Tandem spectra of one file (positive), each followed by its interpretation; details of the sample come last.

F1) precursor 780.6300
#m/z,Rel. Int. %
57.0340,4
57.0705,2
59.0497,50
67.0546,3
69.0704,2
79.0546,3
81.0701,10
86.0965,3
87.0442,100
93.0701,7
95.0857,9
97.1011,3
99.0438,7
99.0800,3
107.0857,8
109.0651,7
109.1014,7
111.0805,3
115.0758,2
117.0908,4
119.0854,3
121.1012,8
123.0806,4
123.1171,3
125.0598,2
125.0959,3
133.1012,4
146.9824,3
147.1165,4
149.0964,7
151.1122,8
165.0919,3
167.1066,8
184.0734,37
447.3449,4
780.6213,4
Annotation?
Small ions: 151.1122 C10H15O+, 149.0964 C10H13O+, 109.1014 C8H13+, 109.0651 C7H9O+, 107.0857 C8H11+, 95.0857 C7H11+, 93.0701 C7H9+, 87.0442 C4H7O2+, 81.0701 C6H9+, 59.0497 C3H7O+. Retention 421 s.

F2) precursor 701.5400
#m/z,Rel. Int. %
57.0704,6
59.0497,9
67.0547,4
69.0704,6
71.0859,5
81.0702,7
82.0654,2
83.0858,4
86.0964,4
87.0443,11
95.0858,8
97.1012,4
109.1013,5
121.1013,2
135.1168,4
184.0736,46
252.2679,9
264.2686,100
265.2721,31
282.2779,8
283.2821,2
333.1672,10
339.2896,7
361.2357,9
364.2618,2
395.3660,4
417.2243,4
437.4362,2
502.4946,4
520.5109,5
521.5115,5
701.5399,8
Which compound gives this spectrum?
Small ions: 109.1013 C8H13+, 95.0858 C7H11+, 87.0443 C4H7O2+, 81.0702 C6H9+, 69.0704 C5H9+, 59.0497 C3H7O+, 57.0704 C4H9+. Retention 401 s.

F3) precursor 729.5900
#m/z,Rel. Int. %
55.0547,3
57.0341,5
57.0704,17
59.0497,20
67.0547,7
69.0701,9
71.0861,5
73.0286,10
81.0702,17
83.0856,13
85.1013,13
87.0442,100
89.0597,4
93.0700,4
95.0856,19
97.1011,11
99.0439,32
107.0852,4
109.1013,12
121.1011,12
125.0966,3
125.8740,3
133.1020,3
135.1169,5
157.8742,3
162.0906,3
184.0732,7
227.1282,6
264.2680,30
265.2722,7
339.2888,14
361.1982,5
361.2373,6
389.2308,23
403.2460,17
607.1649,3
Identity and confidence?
Small ions: 135.1169 C10H15+, 109.1013 C8H13+, 97.1011 C7H13+, 95.0856 C7H11+, 87.0442 C4H7O2+, 85.1013 C6H13+, 83.0856 C6H11+, 81.0702 C6H9+, 73.0286 C3H5O2+, 71.0861 C5H11+, 69.0701 C5H9+, 67.0547 C5H7+, 59.0497 C3H7O+, 57.0704 C4H9+, 57.0341 C3H5O+. Candidate ion formulas, none certain: C41H82N2O6P+, score 0.39. Retention 440 s.

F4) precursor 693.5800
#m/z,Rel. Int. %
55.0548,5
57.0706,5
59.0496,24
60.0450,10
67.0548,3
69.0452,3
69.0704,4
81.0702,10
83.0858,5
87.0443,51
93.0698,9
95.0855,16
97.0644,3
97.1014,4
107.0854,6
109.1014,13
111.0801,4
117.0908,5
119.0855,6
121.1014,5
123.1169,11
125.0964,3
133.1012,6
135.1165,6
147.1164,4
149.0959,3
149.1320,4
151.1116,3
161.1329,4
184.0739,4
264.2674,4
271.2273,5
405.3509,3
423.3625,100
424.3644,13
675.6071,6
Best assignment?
Small ions: 135.1165 C10H15+, 123.1169 C9H15+, 119.0855 C9H11+, 109.1014 C8H13+, 107.0854 C8H11+, 95.0855 C7H11+, 93.0698 C7H9+, 87.0443 C4H7O2+, 81.0702 C6H9+, 60.0450 C2H6NO+, 59.0496 C3H7O+. Retention 446 s.

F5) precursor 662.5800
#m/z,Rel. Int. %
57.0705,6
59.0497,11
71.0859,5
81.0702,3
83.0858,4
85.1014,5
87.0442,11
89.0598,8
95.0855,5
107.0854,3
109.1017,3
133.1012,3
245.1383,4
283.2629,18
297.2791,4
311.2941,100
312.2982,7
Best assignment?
Small ions: 95.0855 C7H11+, 89.0598 C4H9O2+, 87.0442 C4H7O2+, 71.0859 C5H11+, 59.0497 C3H7O+, 57.0705 C4H9+. Retention 420 s.

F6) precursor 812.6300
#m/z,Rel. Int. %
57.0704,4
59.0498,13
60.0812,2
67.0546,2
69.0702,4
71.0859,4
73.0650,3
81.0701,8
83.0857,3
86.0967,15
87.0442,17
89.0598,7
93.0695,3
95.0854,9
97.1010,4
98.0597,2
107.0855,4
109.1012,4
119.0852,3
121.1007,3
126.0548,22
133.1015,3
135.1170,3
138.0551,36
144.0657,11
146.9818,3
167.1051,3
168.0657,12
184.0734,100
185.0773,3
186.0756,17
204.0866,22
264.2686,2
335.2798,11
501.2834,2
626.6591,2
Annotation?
Small ions: 144.0657 C6H10NO3+, 95.0854 C7H11+, 89.0598 C4H9O2+, 87.0442 C4H7O2+, 86.0967 C5H12N+, 81.0701 C6H9+, 59.0498 C3H7O+. Retention 416 s.

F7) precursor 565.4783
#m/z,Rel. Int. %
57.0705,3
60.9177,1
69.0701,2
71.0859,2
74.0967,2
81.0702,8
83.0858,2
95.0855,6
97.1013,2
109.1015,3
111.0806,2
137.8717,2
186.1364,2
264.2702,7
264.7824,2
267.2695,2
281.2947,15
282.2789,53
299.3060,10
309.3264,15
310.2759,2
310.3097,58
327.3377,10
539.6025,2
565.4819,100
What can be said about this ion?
Small ions: 95.0855 C7H11+, 81.0702 C6H9+, 57.0705 C4H9+. Retention 405 s.

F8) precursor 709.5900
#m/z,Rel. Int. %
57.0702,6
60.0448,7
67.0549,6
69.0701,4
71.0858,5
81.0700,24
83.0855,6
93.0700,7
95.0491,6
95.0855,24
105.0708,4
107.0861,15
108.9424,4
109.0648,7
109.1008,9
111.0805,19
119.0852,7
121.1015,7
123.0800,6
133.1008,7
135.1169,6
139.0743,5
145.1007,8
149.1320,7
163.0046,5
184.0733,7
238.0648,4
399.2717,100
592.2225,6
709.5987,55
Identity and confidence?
Small ions: 149.1320 C11H17+, 145.1007 C11H13+, 135.1169 C10H15+, 119.0852 C9H11+, 109.1008 C8H13+, 107.0861 C8H11+, 95.0855 C7H11+, 93.0700 C7H9+, 83.0855 C6H11+, 81.0700 C6H9+, 67.0549 C5H7+, 60.0448 C2H6NO+, 57.0702 C4H9+. Retention 459 s.

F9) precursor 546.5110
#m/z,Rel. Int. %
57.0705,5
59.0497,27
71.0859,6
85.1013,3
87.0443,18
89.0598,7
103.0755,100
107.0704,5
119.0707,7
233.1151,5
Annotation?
Small ions: 119.0707 C5H11O3+, 89.0598 C4H9O2+, 87.0443 C4H7O2+, 71.0859 C5H11+, 59.0497 C3H7O+. Candidate ion formulas, none certain: C32H68NO5+, score 0.32. Retention 402 s.

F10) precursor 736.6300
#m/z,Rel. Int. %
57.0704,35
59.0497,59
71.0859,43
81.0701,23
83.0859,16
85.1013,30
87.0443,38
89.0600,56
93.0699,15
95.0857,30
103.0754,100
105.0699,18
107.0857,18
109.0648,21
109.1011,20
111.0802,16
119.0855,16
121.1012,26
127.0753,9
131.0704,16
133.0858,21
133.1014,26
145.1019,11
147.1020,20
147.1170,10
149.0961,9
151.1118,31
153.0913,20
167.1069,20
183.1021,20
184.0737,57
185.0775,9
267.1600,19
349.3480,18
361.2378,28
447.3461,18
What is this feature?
Small ions: 147.1170 C11H15+, 147.1020 C7H15O3+, 145.1019 C11H13+, 119.0855 C9H11+, 109.1011 C8H13+, 107.0857 C8H11+, 105.0699 C8H9+, 95.0857 C7H11+, 93.0699 C7H9+, 89.0600 C4H9O2+, 87.0443 C4H7O2+, 85.1013 C6H13+, 83.0859 C6H11+, 81.0701 C6H9+, 71.0859 C5H11+, 59.0497 C3H7O+, 57.0704 C4H9+. Retention 402 s.

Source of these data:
Species: Homo sapiens
Instrument: Q Exactive
Study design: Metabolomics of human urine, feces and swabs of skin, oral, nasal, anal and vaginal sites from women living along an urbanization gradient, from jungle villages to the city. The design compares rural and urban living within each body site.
Clinical group: healthy
Material: vagina
Method: C18 positive ESI, Q Exactive
Extract: ethanol-water (9:1)
Study: Amerindians UrbanizationGradient
MassIVE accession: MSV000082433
